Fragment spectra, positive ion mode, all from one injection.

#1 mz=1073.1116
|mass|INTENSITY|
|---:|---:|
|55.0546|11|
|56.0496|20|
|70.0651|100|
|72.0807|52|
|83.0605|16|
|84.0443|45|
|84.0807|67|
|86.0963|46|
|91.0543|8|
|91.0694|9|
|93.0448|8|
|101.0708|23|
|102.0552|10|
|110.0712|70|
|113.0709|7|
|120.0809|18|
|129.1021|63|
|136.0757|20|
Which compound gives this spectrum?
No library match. Formula: undetermined. By mass alone: 136.0757 C8H10NO+, 129.1021 C6H13N2O+, 120.0809 C8H10N+, 113.0709 C5H9N2O+, 110.0712 C5H8N3+, 102.0552 C4H8NO2+, 101.0708 C4H9N2O+, 93.0448 C5H5N2+, 91.0543 C7H7+, 86.0963 C5H12N+, 84.0807 C5H10N+, 84.0443 C4H6NO+, 83.0605 C4H7N2+, 72.0807 C4H10N+, 70.0651 C4H8N+, 56.0496 C3H6N+, 55.0546 C4H7+. Commonly read as 136.0757 (tyrosine immonium), 120.0809 (phenylalanine immonium), 110.0712 (histidine immonium), though other structures fit. Eluted at 4.5 min.

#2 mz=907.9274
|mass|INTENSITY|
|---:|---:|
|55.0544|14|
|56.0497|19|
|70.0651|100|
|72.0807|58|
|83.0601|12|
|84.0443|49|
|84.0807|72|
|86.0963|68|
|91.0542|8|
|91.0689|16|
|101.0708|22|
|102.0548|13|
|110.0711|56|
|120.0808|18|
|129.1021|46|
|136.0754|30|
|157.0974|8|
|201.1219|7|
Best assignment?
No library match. Formula: undetermined. By mass alone: 157.0974 C7H13N2O2+, 136.0754 C8H10NO+, 129.1021 C6H13N2O+, 120.0808 C8H10N+, 110.0711 C5H8N3+, 102.0548 C4H8NO2+, 101.0708 C4H9N2O+, 91.0542 C7H7+, 86.0963 C5H12N+, 84.0807 C5H10N+, 84.0443 C4H6NO+, 83.0601 C4H7N2+, 72.0807 C4H10N+, 70.0651 C4H8N+, 56.0497 C3H6N+, 55.0544 C4H7+. Commonly read as 136.0754 (tyrosine immonium), 120.0808 (phenylalanine immonium), 110.0711 (histidine immonium), though other structures fit. Eluted at 4.6 min.

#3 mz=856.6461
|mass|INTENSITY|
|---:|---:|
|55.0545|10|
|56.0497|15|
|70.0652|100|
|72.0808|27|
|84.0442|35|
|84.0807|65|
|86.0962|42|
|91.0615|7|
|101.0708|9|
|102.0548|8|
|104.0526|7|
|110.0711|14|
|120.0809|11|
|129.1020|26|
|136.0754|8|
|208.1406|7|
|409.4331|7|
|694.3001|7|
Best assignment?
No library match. Formula: undetermined. By mass alone: 136.0754 C8H10NO+, 129.1020 C6H13N2O+, 120.0809 C8H10N+, 110.0711 C5H8N3+, 102.0548 C4H8NO2+, 101.0708 C4H9N2O+, 86.0962 C5H12N+, 84.0807 C5H10N+, 84.0442 C4H6NO+, 72.0808 C4H10N+, 70.0652 C4H8N+, 56.0497 C3H6N+, 55.0545 C4H7+. Commonly read as 86.0962 (leucine or isoleucine immonium), 84.0807 (lysine or pipecolate immonium), 84.0442 (glutamate or glutamine fragment), though other structures fit. Eluted at 4.6 min.

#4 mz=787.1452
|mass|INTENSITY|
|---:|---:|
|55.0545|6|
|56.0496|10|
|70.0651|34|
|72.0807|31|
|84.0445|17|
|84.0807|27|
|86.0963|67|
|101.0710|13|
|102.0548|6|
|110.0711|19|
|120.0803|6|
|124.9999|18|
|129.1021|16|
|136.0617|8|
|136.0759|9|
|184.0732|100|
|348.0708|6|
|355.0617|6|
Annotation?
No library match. Formula: undetermined. By mass alone: 136.0759 C8H10NO+, 136.0617 C5H6N5+, 129.1021 C6H13N2O+, 120.0803 C8H10N+, 110.0711 C5H8N3+, 102.0548 C4H8NO2+, 101.0710 C4H9N2O+, 86.0963 C5H12N+, 84.0807 C5H10N+, 84.0445 C4H6NO+, 72.0807 C4H10N+, 70.0651 C4H8N+, 56.0496 C3H6N+, 55.0545 C4H7+. Commonly read as 110.0711 (histidine immonium), 84.0807 (lysine or pipecolate immonium), 84.0445 (glutamate or glutamine fragment), though other structures fit. Eluted at 4.6 min.

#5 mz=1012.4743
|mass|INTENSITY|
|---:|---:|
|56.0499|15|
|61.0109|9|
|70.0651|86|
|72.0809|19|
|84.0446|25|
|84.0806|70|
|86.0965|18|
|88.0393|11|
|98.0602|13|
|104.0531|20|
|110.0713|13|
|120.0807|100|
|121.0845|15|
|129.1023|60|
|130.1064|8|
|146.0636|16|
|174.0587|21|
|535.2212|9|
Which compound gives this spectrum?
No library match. Formula: undetermined. By mass alone: 129.1023 C6H13N2O+, 120.0807 C8H10N+, 110.0713 C5H8N3+, 98.0602 C5H8NO+, 88.0393 C3H6NO2+, 86.0965 C5H12N+, 84.0806 C5H10N+, 84.0446 C4H6NO+, 72.0809 C4H10N+, 70.0651 C4H8N+, 56.0499 C3H6N+. Commonly read as 120.0807 (phenylalanine immonium), 86.0965 (leucine or isoleucine immonium), 84.0806 (lysine or pipecolate immonium), though other structures fit. Eluted at 4.6 min.

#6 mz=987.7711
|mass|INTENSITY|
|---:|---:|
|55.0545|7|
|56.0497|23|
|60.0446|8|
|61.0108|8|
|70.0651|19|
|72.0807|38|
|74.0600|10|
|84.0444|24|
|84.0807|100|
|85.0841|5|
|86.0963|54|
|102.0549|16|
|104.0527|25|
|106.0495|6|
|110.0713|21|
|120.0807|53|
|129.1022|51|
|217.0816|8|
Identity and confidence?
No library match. Formula: undetermined. By mass alone: 129.1022 C6H13N2O+, 120.0807 C8H10N+, 110.0713 C5H8N3+, 106.0495 C3H8NO3+, 102.0549 C4H8NO2+, 86.0963 C5H12N+, 84.0807 C5H10N+, 84.0444 C4H6NO+, 74.0600 C3H8NO+, 72.0807 C4H10N+, 70.0651 C4H8N+, 60.0446 C2H6NO+, 56.0497 C3H6N+, 55.0545 C4H7+. Commonly read as 120.0807 (phenylalanine immonium), 110.0713 (histidine immonium), 86.0963 (leucine or isoleucine immonium), though other structures fit. Eluted at 4.7 min.

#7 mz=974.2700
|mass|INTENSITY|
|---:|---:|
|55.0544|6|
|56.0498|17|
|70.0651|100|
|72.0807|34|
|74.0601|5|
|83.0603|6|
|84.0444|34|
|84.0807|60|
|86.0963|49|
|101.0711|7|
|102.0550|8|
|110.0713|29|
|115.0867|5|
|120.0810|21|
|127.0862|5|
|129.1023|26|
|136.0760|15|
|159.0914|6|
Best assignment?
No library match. Formula: undetermined. By mass alone: 159.0914 C10H11N2+, 136.0760 C8H10NO+, 129.1023 C6H13N2O+, 127.0862 C6H11N2O+, 120.0810 C8H10N+, 110.0713 C5H8N3+, 102.0550 C4H8NO2+, 101.0711 C4H9N2O+, 86.0963 C5H12N+, 84.0807 C5H10N+, 84.0444 C4H6NO+, 83.0603 C4H7N2+, 74.0601 C3H8NO+, 72.0807 C4H10N+, 70.0651 C4H8N+, 56.0498 C3H6N+, 55.0544 C4H7+. Commonly read as 120.0810 (phenylalanine immonium), 110.0713 (histidine immonium), 86.0963 (leucine or isoleucine immonium), though other structures fit. Eluted at 4.8 min.

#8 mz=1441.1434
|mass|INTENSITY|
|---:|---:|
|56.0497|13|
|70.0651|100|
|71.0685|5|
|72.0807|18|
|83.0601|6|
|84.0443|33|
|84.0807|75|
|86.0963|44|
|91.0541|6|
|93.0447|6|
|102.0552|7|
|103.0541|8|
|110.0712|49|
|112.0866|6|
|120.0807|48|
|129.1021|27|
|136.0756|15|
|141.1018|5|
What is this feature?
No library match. Formula: undetermined. By mass alone: 136.0756 C8H10NO+, 129.1021 C6H13N2O+, 120.0807 C8H10N+, 112.0866 C5H10N3+, 110.0712 C5H8N3+, 103.0541 C8H7+, 102.0552 C4H8NO2+, 93.0447 C5H5N2+, 91.0541 C7H7+, 86.0963 C5H12N+, 84.0807 C5H10N+, 84.0443 C4H6NO+, 83.0601 C4H7N2+, 72.0807 C4H10N+, 70.0651 C4H8N+, 56.0497 C3H6N+. Commonly read as 136.0756 (tyrosine immonium), 120.0807 (phenylalanine immonium), 110.0712 (histidine immonium), though other structures fit. Eluted at 4.8 min.

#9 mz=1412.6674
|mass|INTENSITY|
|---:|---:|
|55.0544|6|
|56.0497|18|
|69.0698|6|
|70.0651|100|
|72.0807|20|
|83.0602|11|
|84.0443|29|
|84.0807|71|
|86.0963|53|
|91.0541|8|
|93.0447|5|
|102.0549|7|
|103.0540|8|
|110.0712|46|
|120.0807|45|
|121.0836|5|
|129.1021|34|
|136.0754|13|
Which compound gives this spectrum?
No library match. Formula: undetermined. By mass alone: 136.0754 C8H10NO+, 129.1021 C6H13N2O+, 120.0807 C8H10N+, 110.0712 C5H8N3+, 103.0540 C8H7+, 102.0549 C4H8NO2+, 91.0541 C7H7+, 86.0963 C5H12N+, 84.0807 C5H10N+, 84.0443 C4H6NO+, 83.0602 C4H7N2+, 72.0807 C4H10N+, 70.0651 C4H8N+, 69.0698 C5H9+, 56.0497 C3H6N+, 55.0544 C4H7+. Commonly read as 120.0807 (phenylalanine immonium), 110.0712 (histidine immonium), 86.0963 (leucine or isoleucine immonium), though other structures fit. Eluted at 4.8 min.

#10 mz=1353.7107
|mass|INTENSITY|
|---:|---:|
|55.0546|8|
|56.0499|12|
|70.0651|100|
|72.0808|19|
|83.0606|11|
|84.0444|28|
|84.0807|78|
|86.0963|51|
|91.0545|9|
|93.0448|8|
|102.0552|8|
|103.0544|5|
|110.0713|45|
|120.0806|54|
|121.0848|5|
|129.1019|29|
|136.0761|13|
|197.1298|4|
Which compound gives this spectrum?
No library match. Formula: undetermined. By mass alone: 136.0761 C8H10NO+, 129.1019 C6H13N2O+, 120.0806 C8H10N+, 110.0713 C5H8N3+, 103.0544 C8H7+, 102.0552 C4H8NO2+, 93.0448 C5H5N2+, 91.0545 C7H7+, 86.0963 C5H12N+, 84.0807 C5H10N+, 84.0444 C4H6NO+, 83.0606 C4H7N2+, 72.0808 C4H10N+, 70.0651 C4H8N+, 56.0499 C3H6N+, 55.0546 C4H7+. Commonly read as 120.0806 (phenylalanine immonium), 110.0713 (histidine immonium), 86.0963 (leucine or isoleucine immonium), though other structures fit. Eluted at 4.8 min.

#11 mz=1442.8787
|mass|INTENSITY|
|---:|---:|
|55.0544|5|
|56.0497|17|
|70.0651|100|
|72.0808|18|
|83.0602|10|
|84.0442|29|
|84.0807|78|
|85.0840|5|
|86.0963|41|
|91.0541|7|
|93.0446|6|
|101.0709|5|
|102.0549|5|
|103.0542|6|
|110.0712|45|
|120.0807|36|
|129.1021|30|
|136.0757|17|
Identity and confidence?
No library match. Formula: undetermined. By mass alone: 136.0757 C8H10NO+, 129.1021 C6H13N2O+, 120.0807 C8H10N+, 110.0712 C5H8N3+, 103.0542 C8H7+, 102.0549 C4H8NO2+, 93.0446 C5H5N2+, 91.0541 C7H7+, 86.0963 C5H12N+, 84.0807 C5H10N+, 84.0442 C4H6NO+, 83.0602 C4H7N2+, 72.0808 C4H10N+, 70.0651 C4H8N+, 56.0497 C3H6N+, 55.0544 C4H7+. Commonly read as 136.0757 (tyrosine immonium), 120.0807 (phenylalanine immonium), 110.0712 (histidine immonium), though other structures fit. Eluted at 4.9 min.

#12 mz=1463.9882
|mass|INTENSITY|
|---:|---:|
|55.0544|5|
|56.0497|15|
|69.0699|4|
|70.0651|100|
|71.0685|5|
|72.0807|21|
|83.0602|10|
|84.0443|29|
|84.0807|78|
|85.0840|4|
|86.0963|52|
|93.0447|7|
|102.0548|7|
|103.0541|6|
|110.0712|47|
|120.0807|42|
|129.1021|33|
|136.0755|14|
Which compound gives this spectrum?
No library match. Formula: undetermined. By mass alone: 136.0755 C8H10NO+, 129.1021 C6H13N2O+, 120.0807 C8H10N+, 110.0712 C5H8N3+, 103.0541 C8H7+, 102.0548 C4H8NO2+, 93.0447 C5H5N2+, 86.0963 C5H12N+, 84.0807 C5H10N+, 84.0443 C4H6NO+, 83.0602 C4H7N2+, 72.0807 C4H10N+, 70.0651 C4H8N+, 56.0497 C3H6N+, 55.0544 C4H7+. Commonly read as 120.0807 (phenylalanine immonium), 110.0712 (histidine immonium), 86.0963 (leucine or isoleucine immonium), though other structures fit. Eluted at 4.9 min.

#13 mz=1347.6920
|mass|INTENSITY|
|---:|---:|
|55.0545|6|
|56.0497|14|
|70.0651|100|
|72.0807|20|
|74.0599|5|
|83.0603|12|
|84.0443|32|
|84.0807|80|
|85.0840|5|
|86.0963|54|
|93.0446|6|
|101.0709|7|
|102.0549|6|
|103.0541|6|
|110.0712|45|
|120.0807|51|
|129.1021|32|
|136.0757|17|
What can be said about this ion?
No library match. Formula: undetermined. By mass alone: 136.0757 C8H10NO+, 129.1021 C6H13N2O+, 120.0807 C8H10N+, 110.0712 C5H8N3+, 103.0541 C8H7+, 102.0549 C4H8NO2+, 101.0709 C4H9N2O+, 93.0446 C5H5N2+, 86.0963 C5H12N+, 84.0807 C5H10N+, 84.0443 C4H6NO+, 83.0603 C4H7N2+, 74.0599 C3H8NO+, 72.0807 C4H10N+, 70.0651 C4H8N+, 56.0497 C3H6N+, 55.0545 C4H7+. Commonly read as 136.0757 (tyrosine immonium), 120.0807 (phenylalanine immonium), 110.0712 (histidine immonium), though other structures fit. Eluted at 4.9 min.

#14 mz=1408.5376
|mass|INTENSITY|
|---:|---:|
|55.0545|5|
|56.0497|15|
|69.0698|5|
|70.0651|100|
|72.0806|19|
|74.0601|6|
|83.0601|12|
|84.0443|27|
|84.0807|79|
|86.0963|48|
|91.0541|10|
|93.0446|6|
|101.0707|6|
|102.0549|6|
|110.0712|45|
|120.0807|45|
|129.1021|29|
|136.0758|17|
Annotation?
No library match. Formula: undetermined. By mass alone: 136.0758 C8H10NO+, 129.1021 C6H13N2O+, 120.0807 C8H10N+, 110.0712 C5H8N3+, 102.0549 C4H8NO2+, 101.0707 C4H9N2O+, 93.0446 C5H5N2+, 91.0541 C7H7+, 86.0963 C5H12N+, 84.0807 C5H10N+, 84.0443 C4H6NO+, 83.0601 C4H7N2+, 74.0601 C3H8NO+, 72.0806 C4H10N+, 70.0651 C4H8N+, 69.0698 C5H9+, 56.0497 C3H6N+, 55.0545 C4H7+. Commonly read as 136.0758 (tyrosine immonium), 120.0807 (phenylalanine immonium), 110.0712 (histidine immonium), though other structures fit. Eluted at 4.9 min.

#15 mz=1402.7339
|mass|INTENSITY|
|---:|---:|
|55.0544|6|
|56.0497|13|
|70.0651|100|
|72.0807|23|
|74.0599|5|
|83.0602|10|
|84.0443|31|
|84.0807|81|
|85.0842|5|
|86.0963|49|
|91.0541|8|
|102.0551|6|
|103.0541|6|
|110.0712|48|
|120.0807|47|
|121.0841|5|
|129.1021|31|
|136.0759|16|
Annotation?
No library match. Formula: undetermined. By mass alone: 136.0759 C8H10NO+, 129.1021 C6H13N2O+, 120.0807 C8H10N+, 110.0712 C5H8N3+, 103.0541 C8H7+, 102.0551 C4H8NO2+, 91.0541 C7H7+, 86.0963 C5H12N+, 84.0807 C5H10N+, 84.0443 C4H6NO+, 83.0602 C4H7N2+, 74.0599 C3H8NO+, 72.0807 C4H10N+, 70.0651 C4H8N+, 56.0497 C3H6N+, 55.0544 C4H7+. Commonly read as 136.0759 (tyrosine immonium), 120.0807 (phenylalanine immonium), 110.0712 (histidine immonium), though other structures fit. Eluted at 5.0 min.

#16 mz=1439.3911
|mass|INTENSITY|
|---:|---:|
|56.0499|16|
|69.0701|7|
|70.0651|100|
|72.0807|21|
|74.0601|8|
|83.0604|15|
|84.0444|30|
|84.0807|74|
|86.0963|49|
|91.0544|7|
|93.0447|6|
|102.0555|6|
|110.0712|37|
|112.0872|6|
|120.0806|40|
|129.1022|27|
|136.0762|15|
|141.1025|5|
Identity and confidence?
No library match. Formula: undetermined. By mass alone: 141.1025 C7H13N2O+, 136.0762 C8H10NO+, 129.1022 C6H13N2O+, 120.0806 C8H10N+, 110.0712 C5H8N3+, 93.0447 C5H5N2+, 91.0544 C7H7+, 86.0963 C5H12N+, 84.0807 C5H10N+, 84.0444 C4H6NO+, 83.0604 C4H7N2+, 74.0601 C3H8NO+, 72.0807 C4H10N+, 70.0651 C4H8N+, 69.0701 C5H9+, 56.0499 C3H6N+. Commonly read as 120.0806 (phenylalanine immonium), 110.0712 (histidine immonium), 86.0963 (leucine or isoleucine immonium), though other structures fit. Eluted at 5.0 min.

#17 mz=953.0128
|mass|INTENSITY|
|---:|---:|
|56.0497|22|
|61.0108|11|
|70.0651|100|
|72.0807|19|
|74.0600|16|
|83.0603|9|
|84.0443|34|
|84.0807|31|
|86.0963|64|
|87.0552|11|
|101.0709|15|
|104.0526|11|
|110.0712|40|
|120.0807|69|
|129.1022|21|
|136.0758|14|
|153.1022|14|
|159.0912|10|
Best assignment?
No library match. Formula: undetermined. By mass alone: 159.0912 C10H11N2+, 153.1022 C8H13N2O+, 136.0758 C8H10NO+, 129.1022 C6H13N2O+, 120.0807 C8H10N+, 110.0712 C5H8N3+, 101.0709 C4H9N2O+, 87.0552 C3H7N2O+, 86.0963 C5H12N+, 84.0807 C5H10N+, 84.0443 C4H6NO+, 83.0603 C4H7N2+, 74.0600 C3H8NO+, 72.0807 C4H10N+, 70.0651 C4H8N+, 56.0497 C3H6N+. Commonly read as 120.0807 (phenylalanine immonium), 110.0712 (histidine immonium), 86.0963 (leucine or isoleucine immonium), though other structures fit. Eluted at 5.0 min.

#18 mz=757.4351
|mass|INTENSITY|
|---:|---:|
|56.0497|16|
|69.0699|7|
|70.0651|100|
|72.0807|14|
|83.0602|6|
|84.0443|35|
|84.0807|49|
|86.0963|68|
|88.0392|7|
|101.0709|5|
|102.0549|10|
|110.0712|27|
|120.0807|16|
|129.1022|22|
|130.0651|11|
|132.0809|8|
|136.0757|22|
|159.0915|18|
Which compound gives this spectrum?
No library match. Formula: undetermined. By mass alone: 159.0915 C10H11N2+, 136.0757 C8H10NO+, 132.0809 C9H10N+, 130.0651 C9H8N+, 129.1022 C6H13N2O+, 120.0807 C8H10N+, 110.0712 C5H8N3+, 102.0549 C4H8NO2+, 101.0709 C4H9N2O+, 88.0392 C3H6NO2+, 86.0963 C5H12N+, 84.0807 C5H10N+, 84.0443 C4H6NO+, 83.0602 C4H7N2+, 72.0807 C4H10N+, 70.0651 C4H8N+, 69.0699 C5H9+, 56.0497 C3H6N+. Commonly read as 159.0915 (tryptophan immonium), 136.0757 (tyrosine immonium), 120.0807 (phenylalanine immonium), though other structures fit. Eluted at 5.0 min.

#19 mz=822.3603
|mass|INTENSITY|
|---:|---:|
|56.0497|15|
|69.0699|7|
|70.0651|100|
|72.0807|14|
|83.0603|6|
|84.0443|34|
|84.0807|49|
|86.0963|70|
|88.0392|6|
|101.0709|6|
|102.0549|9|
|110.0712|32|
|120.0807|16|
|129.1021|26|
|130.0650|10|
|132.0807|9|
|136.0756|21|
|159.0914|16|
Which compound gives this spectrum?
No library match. Formula: undetermined. By mass alone: 159.0914 C10H11N2+, 136.0756 C8H10NO+, 132.0807 C9H10N+, 130.0650 C9H8N+, 129.1021 C6H13N2O+, 120.0807 C8H10N+, 110.0712 C5H8N3+, 102.0549 C4H8NO2+, 101.0709 C4H9N2O+, 88.0392 C3H6NO2+, 86.0963 C5H12N+, 84.0807 C5H10N+, 84.0443 C4H6NO+, 83.0603 C4H7N2+, 72.0807 C4H10N+, 70.0651 C4H8N+, 69.0699 C5H9+, 56.0497 C3H6N+. Commonly read as 159.0914 (tryptophan immonium), 136.0756 (tyrosine immonium), 120.0807 (phenylalanine immonium), though other structures fit. Eluted at 5.0 min.

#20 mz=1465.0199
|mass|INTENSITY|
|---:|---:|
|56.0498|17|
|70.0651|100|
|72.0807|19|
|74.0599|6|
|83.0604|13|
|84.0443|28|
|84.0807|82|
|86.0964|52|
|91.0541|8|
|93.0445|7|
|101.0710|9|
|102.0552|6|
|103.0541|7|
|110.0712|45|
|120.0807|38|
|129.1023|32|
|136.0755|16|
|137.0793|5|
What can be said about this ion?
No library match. Formula: undetermined. By mass alone: 136.0755 C8H10NO+, 129.1023 C6H13N2O+, 120.0807 C8H10N+, 110.0712 C5H8N3+, 103.0541 C8H7+, 102.0552 C4H8NO2+, 101.0710 C4H9N2O+, 93.0445 C5H5N2+, 91.0541 C7H7+, 86.0964 C5H12N+, 84.0807 C5H10N+, 84.0443 C4H6NO+, 83.0604 C4H7N2+, 74.0599 C3H8NO+, 72.0807 C4H10N+, 70.0651 C4H8N+, 56.0498 C3H6N+. Commonly read as 136.0755 (tyrosine immonium), 120.0807 (phenylalanine immonium), 110.0712 (histidine immonium), though other structures fit. Eluted at 5.1 min.

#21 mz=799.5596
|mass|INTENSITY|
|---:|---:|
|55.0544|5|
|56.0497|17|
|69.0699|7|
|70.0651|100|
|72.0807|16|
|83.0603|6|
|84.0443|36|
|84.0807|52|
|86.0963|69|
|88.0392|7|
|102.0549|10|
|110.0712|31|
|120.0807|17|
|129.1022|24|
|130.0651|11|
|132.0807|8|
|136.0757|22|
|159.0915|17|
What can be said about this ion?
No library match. Formula: undetermined. By mass alone: 159.0915 C10H11N2+, 136.0757 C8H10NO+, 132.0807 C9H10N+, 130.0651 C9H8N+, 129.1022 C6H13N2O+, 120.0807 C8H10N+, 110.0712 C5H8N3+, 102.0549 C4H8NO2+, 88.0392 C3H6NO2+, 86.0963 C5H12N+, 84.0807 C5H10N+, 84.0443 C4H6NO+, 83.0603 C4H7N2+, 72.0807 C4H10N+, 70.0651 C4H8N+, 69.0699 C5H9+, 56.0497 C3H6N+. Commonly read as 159.0915 (tryptophan immonium), 136.0757 (tyrosine immonium), 120.0807 (phenylalanine immonium), though other structures fit. Eluted at 5.1 min.

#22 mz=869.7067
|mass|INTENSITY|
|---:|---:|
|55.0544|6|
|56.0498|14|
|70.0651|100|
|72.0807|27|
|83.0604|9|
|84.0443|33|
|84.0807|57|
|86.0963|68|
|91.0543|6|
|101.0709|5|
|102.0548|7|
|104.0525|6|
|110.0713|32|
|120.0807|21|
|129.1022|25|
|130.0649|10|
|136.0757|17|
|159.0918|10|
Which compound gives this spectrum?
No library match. Formula: undetermined. By mass alone: 159.0918 C10H11N2+, 136.0757 C8H10NO+, 130.0649 C9H8N+, 129.1022 C6H13N2O+, 120.0807 C8H10N+, 110.0713 C5H8N3+, 102.0548 C4H8NO2+, 101.0709 C4H9N2O+, 91.0543 C7H7+, 86.0963 C5H12N+, 84.0807 C5H10N+, 84.0443 C4H6NO+, 83.0604 C4H7N2+, 72.0807 C4H10N+, 70.0651 C4H8N+, 56.0498 C3H6N+, 55.0544 C4H7+. Commonly read as 136.0757 (tyrosine immonium), 120.0807 (phenylalanine immonium), 110.0713 (histidine immonium), though other structures fit. Eluted at 5.1 min.

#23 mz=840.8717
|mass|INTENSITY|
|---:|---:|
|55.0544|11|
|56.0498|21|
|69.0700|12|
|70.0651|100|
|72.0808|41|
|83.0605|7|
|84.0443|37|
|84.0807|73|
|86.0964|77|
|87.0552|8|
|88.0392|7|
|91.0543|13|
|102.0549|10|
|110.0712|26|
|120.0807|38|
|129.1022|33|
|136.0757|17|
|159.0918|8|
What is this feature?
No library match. Formula: undetermined. By mass alone: 159.0918 C10H11N2+, 136.0757 C8H10NO+, 129.1022 C6H13N2O+, 120.0807 C8H10N+, 110.0712 C5H8N3+, 102.0549 C4H8NO2+, 91.0543 C7H7+, 88.0392 C3H6NO2+, 87.0552 C3H7N2O+, 86.0964 C5H12N+, 84.0807 C5H10N+, 84.0443 C4H6NO+, 83.0605 C4H7N2+, 72.0808 C4H10N+, 70.0651 C4H8N+, 69.0700 C5H9+, 56.0498 C3H6N+, 55.0544 C4H7+. Commonly read as 136.0757 (tyrosine immonium), 120.0807 (phenylalanine immonium), 110.0712 (histidine immonium), though other structures fit. Eluted at 5.1 min.

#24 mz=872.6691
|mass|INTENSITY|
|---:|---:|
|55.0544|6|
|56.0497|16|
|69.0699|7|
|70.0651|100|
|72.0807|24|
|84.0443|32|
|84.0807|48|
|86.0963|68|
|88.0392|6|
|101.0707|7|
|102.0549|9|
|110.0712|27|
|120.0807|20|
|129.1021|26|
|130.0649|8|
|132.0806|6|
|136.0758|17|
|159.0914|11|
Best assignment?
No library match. Formula: undetermined. By mass alone: 159.0914 C10H11N2+, 136.0758 C8H10NO+, 132.0806 C9H10N+, 130.0649 C9H8N+, 129.1021 C6H13N2O+, 120.0807 C8H10N+, 110.0712 C5H8N3+, 102.0549 C4H8NO2+, 101.0707 C4H9N2O+, 88.0392 C3H6NO2+, 86.0963 C5H12N+, 84.0807 C5H10N+, 84.0443 C4H6NO+, 72.0807 C4H10N+, 70.0651 C4H8N+, 69.0699 C5H9+, 56.0497 C3H6N+, 55.0544 C4H7+. Commonly read as 136.0758 (tyrosine immonium), 120.0807 (phenylalanine immonium), 110.0712 (histidine immonium), though other structures fit. Eluted at 5.1 min.

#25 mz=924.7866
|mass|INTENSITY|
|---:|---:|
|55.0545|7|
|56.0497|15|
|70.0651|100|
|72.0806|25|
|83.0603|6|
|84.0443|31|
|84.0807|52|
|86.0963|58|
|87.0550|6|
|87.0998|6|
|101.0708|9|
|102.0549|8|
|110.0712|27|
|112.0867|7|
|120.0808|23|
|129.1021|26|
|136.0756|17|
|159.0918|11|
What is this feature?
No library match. Formula: undetermined. By mass alone: 159.0918 C10H11N2+, 136.0756 C8H10NO+, 129.1021 C6H13N2O+, 120.0808 C8H10N+, 112.0867 C5H10N3+, 110.0712 C5H8N3+, 102.0549 C4H8NO2+, 101.0708 C4H9N2O+, 87.0550 C3H7N2O+, 86.0963 C5H12N+, 84.0807 C5H10N+, 84.0443 C4H6NO+, 83.0603 C4H7N2+, 72.0806 C4H10N+, 70.0651 C4H8N+, 56.0497 C3H6N+, 55.0545 C4H7+. Commonly read as 136.0756 (tyrosine immonium), 120.0808 (phenylalanine immonium), 110.0712 (histidine immonium), though other structures fit. Eluted at 5.1 min.

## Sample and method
Organism or sample type: Mus musculus
Acquired on: Q Exactive
Preparation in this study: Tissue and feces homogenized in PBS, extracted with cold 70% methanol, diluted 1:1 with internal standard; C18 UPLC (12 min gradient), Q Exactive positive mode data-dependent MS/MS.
Material: feces
Extract: 70% methanol
Genotype: Baat knockout
Dataset: BAAT knockout mouse metabolome
Accession: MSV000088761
